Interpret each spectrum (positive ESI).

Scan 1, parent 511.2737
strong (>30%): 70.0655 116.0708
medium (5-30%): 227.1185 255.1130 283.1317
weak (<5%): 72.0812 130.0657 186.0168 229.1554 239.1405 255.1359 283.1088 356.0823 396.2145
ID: By mass alone: 116.0708 C5H10NO2+, 70.0655 C4H8N+. Often a marker: 70.0655 (proline immonium); isomers are possible. No confident formula. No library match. Elutes at 8.6 min.

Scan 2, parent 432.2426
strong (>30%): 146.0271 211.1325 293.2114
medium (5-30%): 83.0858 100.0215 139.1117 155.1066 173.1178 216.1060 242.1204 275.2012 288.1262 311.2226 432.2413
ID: Ion formula probably C21H38NO6S+. This ion alone may not settle the call. (p = 0.77). Elutes at 8.6 min.
Fragment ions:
- 432.2413 = C21H38NO6S+ (precursor)
- 311.2226 = C18H31O4+
- 293.2114 = C18H29O3+
- 288.1262 = C13H22NO4S+
- 275.2012 = C18H27O2+
- 242.1204 = C12H20NO2S+
- 216.1060 = C10H18NO2S+
- 211.1325 = C12H19O3+
- 173.1178 = C9H17O3+
- 155.1066 = C9H15O2+
- 146.0271 = C5H8NO2S+
- 139.1117 = C9H15O+
- 100.0215 = C4H6NS+
- 83.0858 = C6H11+

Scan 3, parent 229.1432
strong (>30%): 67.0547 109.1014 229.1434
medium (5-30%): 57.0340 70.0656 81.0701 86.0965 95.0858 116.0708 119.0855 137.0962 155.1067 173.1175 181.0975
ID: By mass alone: 173.1175 C9H17O3+, 155.1067 C9H15O2+, 137.0962 C9H13O+, 109.1014 C8H13+, 95.0858 C7H11+, 86.0965 C5H12N+, 81.0701 C6H9+, 70.0656 C4H8N+, 67.0547 C5H7+, 57.0340 C3H5O+. No confident formula. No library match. Elutes at 8.6 min.

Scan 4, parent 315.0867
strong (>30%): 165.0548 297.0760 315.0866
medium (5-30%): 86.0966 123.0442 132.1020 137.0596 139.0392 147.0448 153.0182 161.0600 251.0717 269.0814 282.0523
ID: Precursor loses H2O to 297.0760. By mass alone: 139.0392 C7H7O3+, 132.1020 C6H14NO2+, 123.0442 C7H7O2+, 86.0966 C5H12N+. Often a marker: 86.0966 (leucine or isoleucine immonium); isomers are possible. No confident formula. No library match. Elutes at 8.7 min.

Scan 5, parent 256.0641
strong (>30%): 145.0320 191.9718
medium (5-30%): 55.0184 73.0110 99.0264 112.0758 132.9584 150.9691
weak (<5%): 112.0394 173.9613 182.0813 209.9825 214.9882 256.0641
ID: Ion formula probably C11H14NO4S+. (p = 0.53). Elutes at 8.7 min.
Fragment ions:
- 256.0641 = C11H14NO4S+ (precursor)
- 145.0320 = C6H9O2S+
- 132.9584 = C3HO4S+
- 112.0758 = C6H10NO+
- 99.0264 = C5H7S+
- 73.0110 = C3H5S+
- 55.0184 = C3H3O+
Candidates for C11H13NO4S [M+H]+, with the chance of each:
- 0.16 C=CCSCC(NC(=O)c1ccco1)C(=O)O (in silico)
- 0.84 not listed

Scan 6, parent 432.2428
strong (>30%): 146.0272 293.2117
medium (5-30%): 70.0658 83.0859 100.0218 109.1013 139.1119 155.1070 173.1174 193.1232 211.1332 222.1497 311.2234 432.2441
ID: Ion formula probably C21H38NO6S+. This ion alone may not settle the call. (p = 0.73). Elutes at 8.8 min.
Fragment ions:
- 432.2441 = C21H38NO6S+ (precursor)
- 293.2117 = C18H29O3+
- 222.1497 = C13H20NO2+
- 211.1332 = C12H19O3+
- 193.1232 = C12H17O2+
- 173.1174 = C9H17O3+
- 155.1070 = C9H15O2+
- 146.0272 = C5H8NO2S+
- 139.1119 = C9H15O+
- 109.1013 = C8H13+
- 100.0218 = C4H6NS+
- 83.0859 = C6H11+
- 70.0658 = C4H8N+

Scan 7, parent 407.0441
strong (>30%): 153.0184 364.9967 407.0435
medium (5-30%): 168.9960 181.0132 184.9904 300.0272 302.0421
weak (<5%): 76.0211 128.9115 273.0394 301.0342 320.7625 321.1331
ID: Precursor loses C3H6 to 364.9967. Candidate ion formulas, none certain: C18H15O9S+, score 0.77. If right, neutral C18H14O9S, [M+H]+. If C18H15O9S+: assigned ions: 364.9967 C15H9O9S+, 301.0342 C15H9O7+, 273.0394 C14H9O6+, 184.9904 C7H5O4S+, 181.0132 C8H5O5+, 168.9960 C7H5O3S+, 153.0184 C7H5O4+. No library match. Elutes at 8.8 min.

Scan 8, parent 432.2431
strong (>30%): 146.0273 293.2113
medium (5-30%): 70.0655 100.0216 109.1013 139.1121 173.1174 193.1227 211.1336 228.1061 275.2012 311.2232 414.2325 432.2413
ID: Ion formula probably C21H38NO6S+. This ion alone may not settle the call. (p = 0.70). Elutes at 8.8 min.
Fragment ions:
- 432.2413 = C21H38NO6S+ (precursor)
- 414.2325 = C21H36NO5S+
- 293.2113 = C18H29O3+
- 275.2012 = C18H27O2+
- 228.1061 = C11H18NO2S+
- 211.1336 = C12H19O3+
- 193.1227 = C12H17O2+
- 173.1174 = C9H17O3+
- 146.0273 = C5H8NO2S+
- 139.1121 = C9H15O+
- 109.1013 = C8H13+
- 100.0216 = C4H6NS+
- 70.0655 = C4H8N+

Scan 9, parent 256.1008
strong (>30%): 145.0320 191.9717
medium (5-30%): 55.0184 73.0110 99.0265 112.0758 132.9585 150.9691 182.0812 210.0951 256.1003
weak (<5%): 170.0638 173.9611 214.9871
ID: Precursor loses CH2O2 to 210.0951. By mass alone: 112.0758 C6H10NO+. No confident formula. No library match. Elutes at 8.9 min.

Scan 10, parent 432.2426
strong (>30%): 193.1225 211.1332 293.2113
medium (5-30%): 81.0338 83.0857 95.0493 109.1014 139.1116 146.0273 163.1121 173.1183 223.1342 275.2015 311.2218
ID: Ion formula probably C21H38NO6S+. (p = 0.50). Elutes at 9.0 min.
Fragment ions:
- 311.2218 = C18H31O4+
- 293.2113 = C18H29O3+
- 275.2015 = C18H27O2+
- 211.1332 = C12H19O3+
- 193.1225 = C12H17O2+
- 173.1183 = C9H17O3+
- 163.1121 = C11H15O+
- 146.0273 = C5H8NO2S+
- 139.1116 = C9H15O+
- 109.1014 = C8H13+
- 95.0493 = C6H7O+
- 83.0857 = C6H11+
- 81.0338 = C5H5O+

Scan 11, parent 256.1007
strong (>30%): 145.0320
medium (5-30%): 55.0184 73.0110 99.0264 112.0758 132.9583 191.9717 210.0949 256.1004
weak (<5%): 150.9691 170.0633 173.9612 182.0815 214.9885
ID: Precursor loses CH2O2 to 210.0949. Candidate ion formulas, none certain: C12H18NO3S+, score 0.89. If right, neutral C12H17NO3S, [M+H]+. If C12H18NO3S+: assigned ions: 210.0949 C11H16NOS+, 145.0320 C6H9O2S+, 112.0758 C6H10NO+, 99.0264 C5H7S+, 73.0110 C3H5S+, 55.0184 C3H3O+. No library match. Elutes at 9.0 min.

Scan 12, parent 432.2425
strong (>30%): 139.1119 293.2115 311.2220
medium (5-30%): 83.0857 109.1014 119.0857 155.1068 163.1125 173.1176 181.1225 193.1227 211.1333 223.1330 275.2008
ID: Ion formula probably C21H38NO6S+. (p = 0.50). Elutes at 9.0 min.
Fragment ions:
- 311.2220 = C18H31O4+
- 293.2115 = C18H29O3+
- 275.2008 = C18H27O2+
- 223.1330 = C13H19O3+
- 211.1333 = C12H19O3+
- 193.1227 = C12H17O2+
- 181.1225 = C11H17O2+
- 173.1176 = C9H17O3+
- 163.1125 = C11H15O+
- 155.1068 = C9H15O2+
- 139.1119 = C9H15O+
- 119.0857 = C9H11+
- 109.1014 = C8H13+
- 83.0857 = C6H11+

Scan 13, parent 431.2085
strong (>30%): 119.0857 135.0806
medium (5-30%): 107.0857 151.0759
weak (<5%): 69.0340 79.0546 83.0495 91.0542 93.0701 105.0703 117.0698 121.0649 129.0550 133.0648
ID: Ion formula probably C24H31O7+. (p = 0.63). Elutes at 9.1 min.
Fragment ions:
- 151.0759 = C9H11O2+
- 135.0806 = C9H11O+
- 133.0648 = C9H9O+
- 119.0857 = C9H11+
- 107.0857 = C8H11+

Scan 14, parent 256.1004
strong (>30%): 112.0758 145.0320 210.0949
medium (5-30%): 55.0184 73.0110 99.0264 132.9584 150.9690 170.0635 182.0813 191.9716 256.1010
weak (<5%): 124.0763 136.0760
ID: Precursor loses CH2O2 to 210.0949. Candidate ion formulas, none certain: C12H18NO3S+, score 0.86. If right, neutral C12H17NO3S, [M+H]+. If C12H18NO3S+: main product ions: 210.0949 C11H16NOS+, 182.0813 C9H12NO3+, 170.0635 C8H12NOS+, 145.0320 C6H9O2S+, 112.0758 C6H10NO+, 99.0264 C5H7S+, 73.0110 C3H5S+, 55.0184 C3H3O+. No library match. Elutes at 9.2 min.

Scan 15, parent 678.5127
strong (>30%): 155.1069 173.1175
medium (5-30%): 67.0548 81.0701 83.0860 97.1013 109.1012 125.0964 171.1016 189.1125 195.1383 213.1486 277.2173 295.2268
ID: Ion formula probably C36H72NO10+. (p = 0.66). Elutes at 9.2 min.
Fragment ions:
- 295.2268 = C18H31O3+
- 277.2173 = C18H29O2+
- 213.1486 = C12H21O3+
- 195.1383 = C12H19O2+
- 189.1125 = C9H17O4+
- 173.1175 = C9H17O3+
- 171.1016 = C9H15O3+
- 155.1069 = C9H15O2+
- 125.0964 = C8H13O+
- 109.1012 = C8H13+
- 97.1013 = C7H13+
- 83.0860 = C6H11+
- 81.0701 = C6H9+
- 67.0548 = C5H7+

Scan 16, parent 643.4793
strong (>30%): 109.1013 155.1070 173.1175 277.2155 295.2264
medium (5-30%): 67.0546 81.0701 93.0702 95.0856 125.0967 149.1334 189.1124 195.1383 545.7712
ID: Ion formula probably C36H67O9+. This ion alone may not settle the call. (p = 0.68). Elutes at 9.2 min.
Fragment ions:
- 295.2264 = C18H31O3+
- 195.1383 = C12H19O2+
- 189.1124 = C9H17O4+
- 173.1175 = C9H17O3+
- 155.1070 = C9H15O2+
- 149.1334 = C11H17+
- 125.0967 = C8H13O+
- 109.1013 = C8H13+
- 95.0856 = C7H11+
- 93.0702 = C7H9+
- 81.0701 = C6H9+
- 67.0546 = C5H7+

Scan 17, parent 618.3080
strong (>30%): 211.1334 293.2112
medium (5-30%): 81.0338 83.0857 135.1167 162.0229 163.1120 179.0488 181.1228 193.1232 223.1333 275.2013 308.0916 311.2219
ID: By mass alone: 163.1120 C11H15O+, 135.1167 C10H15+, 83.0857 C6H11+, 81.0338 C5H5O+. No confident formula. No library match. Elutes at 9.2 min.

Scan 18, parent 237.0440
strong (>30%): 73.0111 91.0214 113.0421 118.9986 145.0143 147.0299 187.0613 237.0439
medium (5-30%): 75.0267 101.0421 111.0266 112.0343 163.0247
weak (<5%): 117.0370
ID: C9H17OS3+; most likely C9H16OS3 as [M+H]+. No structure assigned. (p = 0.88). Elutes at 9.2 min.
Fragment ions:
- 237.0439 = C9H17OS3+ (precursor)
- 187.0613 = C9H15S2+
- 163.0247 = C6H11OS2+
- 147.0299 = C6H11S2+
- 145.0143 = C6H9S2+
- 118.9986 = C4H7S2+
- 117.0370 = C5H9OS+
- 113.0421 = C6H9S+
- 111.0266 = C6H7S+
- 101.0421 = C5H9S+
- 91.0214 = C3H7OS+
- 75.0267 = C3H7S+
- 73.0111 = C3H5S+

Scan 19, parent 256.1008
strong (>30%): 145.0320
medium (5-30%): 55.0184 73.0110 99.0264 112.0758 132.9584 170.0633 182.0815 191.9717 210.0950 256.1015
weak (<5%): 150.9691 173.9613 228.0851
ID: Precursor loses CH2O2 to 210.0950. Candidate ion formulas, none certain: C12H18NO3S+, score 0.53. If right, neutral C12H17NO3S, [M+H]+. If C12H18NO3S+: fragments: 210.0950 C11H16NOS+, 182.0815 C9H12NO3+, 170.0633 C8H12NOS+, 145.0320 C6H9O2S+, 112.0758 C6H10NO+, 99.0264 C5H7S+, 73.0110 C3H5S+, 55.0184 C3H3O+. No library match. Elutes at 9.2 min.

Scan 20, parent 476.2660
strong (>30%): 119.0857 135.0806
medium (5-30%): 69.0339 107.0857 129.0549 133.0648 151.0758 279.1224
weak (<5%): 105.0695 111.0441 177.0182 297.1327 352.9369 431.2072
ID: Ion formula probably C26H38NO7+. (p = 0.61). Elutes at 9.3 min.
Fragment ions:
- 431.2072 = C24H31O7+
- 279.1224 = C15H19O5+
- 151.0758 = C9H11O2+
- 135.0806 = C9H11O+
- 133.0648 = C9H9O+
- 129.0549 = C6H9O3+
- 119.0857 = C9H11+
- 107.0857 = C8H11+
- 69.0339 = C4H5O+

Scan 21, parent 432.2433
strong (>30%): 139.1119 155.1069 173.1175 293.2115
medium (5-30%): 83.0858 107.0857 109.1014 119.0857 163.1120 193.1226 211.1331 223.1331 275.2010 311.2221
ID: Ion formula probably C21H38NO6S+. (p = 0.50). Elutes at 9.3 min.
Fragment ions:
- 311.2221 = C18H31O4+
- 293.2115 = C18H29O3+
- 275.2010 = C18H27O2+
- 223.1331 = C13H19O3+
- 211.1331 = C12H19O3+
- 193.1226 = C12H17O2+
- 173.1175 = C9H17O3+
- 163.1120 = C11H15O+
- 155.1069 = C9H15O2+
- 139.1119 = C9H15O+
- 119.0857 = C9H11+
- 109.1014 = C8H13+
- 107.0857 = C8H11+
- 83.0858 = C6H11+

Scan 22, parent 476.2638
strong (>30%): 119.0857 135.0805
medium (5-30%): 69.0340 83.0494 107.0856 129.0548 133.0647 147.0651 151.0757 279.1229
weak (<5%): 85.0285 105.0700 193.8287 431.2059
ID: Ion formula probably C26H38NO7+. (p = 0.61). Elutes at 9.3 min.
Fragment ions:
- 431.2059 = C24H31O7+
- 279.1229 = C15H19O5+
- 151.0757 = C9H11O2+
- 147.0651 = C6H11O4+
- 135.0805 = C9H11O+
- 133.0647 = C9H9O+
- 129.0548 = C6H9O3+
- 119.0857 = C9H11+
- 107.0856 = C8H11+
- 83.0494 = C5H7O+
- 69.0340 = C4H5O+

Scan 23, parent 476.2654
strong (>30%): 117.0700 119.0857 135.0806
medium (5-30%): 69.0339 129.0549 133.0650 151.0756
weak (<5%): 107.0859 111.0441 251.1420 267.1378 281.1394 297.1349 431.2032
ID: Ion formula probably C26H38NO7+. (p = 0.61). Elutes at 9.5 min.
Fragment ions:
- 151.0756 = C9H11O2+
- 135.0806 = C9H11O+
- 133.0650 = C9H9O+
- 129.0549 = C6H9O3+
- 119.0857 = C9H11+
- 117.0700 = C9H9+
- 111.0441 = C6H7O2+
- 107.0859 = C8H11+
- 69.0339 = C4H5O+

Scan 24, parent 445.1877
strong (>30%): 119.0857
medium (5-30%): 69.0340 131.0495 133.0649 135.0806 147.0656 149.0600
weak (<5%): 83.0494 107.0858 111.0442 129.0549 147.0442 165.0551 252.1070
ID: C24H29O8+; most likely C24H28O8 as [M+H]+. No structure assigned. (p = 0.75). Elutes at 9.6 min.
Fragment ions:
- 165.0551 = C9H9O3+
- 149.0600 = C9H9O2+
- 147.0656 = C6H11O4+
- 135.0806 = C9H11O+
- 133.0649 = C9H9O+
- 131.0495 = C9H7O+
- 129.0549 = C6H9O3+
- 119.0857 = C9H11+
- 83.0494 = C5H7O+
- 69.0340 = C4H5O+

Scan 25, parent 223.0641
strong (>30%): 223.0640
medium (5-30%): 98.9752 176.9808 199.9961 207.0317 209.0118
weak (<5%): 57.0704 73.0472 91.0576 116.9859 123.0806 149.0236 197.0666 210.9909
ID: By mass alone: 57.0704 C4H9+. No confident formula. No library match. Elutes at 9.8 min.

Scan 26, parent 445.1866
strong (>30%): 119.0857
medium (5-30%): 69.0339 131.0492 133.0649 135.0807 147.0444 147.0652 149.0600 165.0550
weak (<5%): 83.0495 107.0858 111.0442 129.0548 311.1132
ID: C24H29O8+; most likely C24H28O8 as [M+H]+. No structure assigned. (p = 0.75). Elutes at 9.8 min.
Fragment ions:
- 165.0550 = C9H9O3+
- 149.0600 = C9H9O2+
- 147.0652 = C6H11O4+
- 147.0444 = C9H7O2+
- 135.0807 = C9H11O+
- 133.0649 = C9H9O+
- 131.0492 = C9H7O+
- 129.0548 = C6H9O3+
- 119.0857 = C9H11+
- 111.0442 = C6H7O2+
- 107.0858 = C8H11+
- 69.0339 = C4H5O+

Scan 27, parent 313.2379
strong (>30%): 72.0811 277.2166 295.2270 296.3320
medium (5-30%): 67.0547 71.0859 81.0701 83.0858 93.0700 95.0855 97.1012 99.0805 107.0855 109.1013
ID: Ion formula C18H33O4+; adduct and structure open. (p = 1.00). Elutes at 9.9 min.
Fragment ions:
- 295.2270 = C18H31O3+
- 277.2166 = C18H29O2+
- 109.1013 = C8H13+
- 107.0855 = C8H11+
- 99.0805 = C6H11O+
- 97.1012 = C7H13+
- 95.0855 = C7H11+
- 93.0700 = C7H9+
- 83.0858 = C6H11+
- 81.0701 = C6H9+
- 71.0859 = C5H11+
- 67.0547 = C5H7+

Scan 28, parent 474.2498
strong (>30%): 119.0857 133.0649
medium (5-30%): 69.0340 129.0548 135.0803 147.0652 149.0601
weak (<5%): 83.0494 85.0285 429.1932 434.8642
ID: Candidate ion formulas, none certain: C26H36NO7+, score 0.86. If C26H36NO7+: assigned ions: 149.0601 C9H9O2+, 147.0652 C6H11O4+, 135.0803 C9H11O+, 133.0649 C9H9O+, 129.0548 C6H9O3+, 119.0857 C9H11+, 85.0285 C4H5O2+, 69.0340 C4H5O+. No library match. Elutes at 10.5 min.

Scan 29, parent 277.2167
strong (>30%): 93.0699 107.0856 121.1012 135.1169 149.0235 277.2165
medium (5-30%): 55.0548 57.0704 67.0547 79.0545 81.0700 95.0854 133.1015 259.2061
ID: Ion formula C18H29O2+; adduct and structure open. (p = 1.00). Elutes at 10.8 min.
Fragment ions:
- 277.2165 = C18H29O2+ (precursor)
- 259.2061 = C18H27O+
- 135.1169 = C10H15+
- 133.1015 = C10H13+
- 121.1012 = C9H13+
- 107.0856 = C8H11+
- 95.0854 = C7H11+
- 93.0699 = C7H9+
- 81.0700 = C6H9+
- 79.0545 = C6H7+
- 67.0547 = C5H7+
- 57.0704 = C4H9+
- 55.0548 = C4H7+

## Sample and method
Species: Bacteroides thetaiotaomicron
Acquired on: Q Exactive
Run details: method: C18 reverse phase, positive mode, Q Exactive; extract: C18 SPE, methanol-water (1:1); strain: VPI-5482; time: 72 h; treatment: Onions extract; medium: PSB
Dataset: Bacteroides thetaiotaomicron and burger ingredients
